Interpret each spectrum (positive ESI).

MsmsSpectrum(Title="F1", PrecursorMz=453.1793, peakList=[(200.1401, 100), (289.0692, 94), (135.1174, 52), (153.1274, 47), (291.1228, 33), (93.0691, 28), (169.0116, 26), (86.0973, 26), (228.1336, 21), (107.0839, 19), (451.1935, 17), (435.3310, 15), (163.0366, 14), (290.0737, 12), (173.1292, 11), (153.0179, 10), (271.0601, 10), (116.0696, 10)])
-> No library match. No formula scored well. Small ions: 153.1274 C10H17O+, 135.1174 C10H15+. RT = 3.8 min

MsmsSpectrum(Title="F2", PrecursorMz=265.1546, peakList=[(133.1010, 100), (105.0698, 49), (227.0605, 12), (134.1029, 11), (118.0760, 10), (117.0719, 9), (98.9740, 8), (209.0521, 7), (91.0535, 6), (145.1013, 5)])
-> [M+H]+ of C14H20N2O3; best candidate, uncertain: CC(C)c1ccc(CNC(CC(N)=O)C(=O)O)cc1. RT = 3.9 min.
Peak formulas, by exact mass: 145.1013 = C11H13+; 133.1010 = C10H13+; 105.0698 = C8H9+; 91.0535 = C7H7+
Structure candidates for C14H20N2O3 [M+H]+, most likely first: CC(C)c1ccc(CNC(CC(N)=O)C(=O)O)cc1 66%; other 34%

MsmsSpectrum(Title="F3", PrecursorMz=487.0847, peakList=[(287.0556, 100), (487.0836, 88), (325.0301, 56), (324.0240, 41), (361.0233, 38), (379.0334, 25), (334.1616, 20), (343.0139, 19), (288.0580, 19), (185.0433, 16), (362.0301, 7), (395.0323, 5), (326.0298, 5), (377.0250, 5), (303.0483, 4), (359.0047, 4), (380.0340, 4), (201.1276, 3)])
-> Ion formula C21H20NaO12+; adduct and structure open. This scan alone may not settle the call. RT = 3.9 min

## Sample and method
Source given for the study: food metagenome
Instrument: maXis
Sample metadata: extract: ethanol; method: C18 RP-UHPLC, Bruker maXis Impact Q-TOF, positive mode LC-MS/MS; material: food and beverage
Title: Global Foodomics dataset 3500
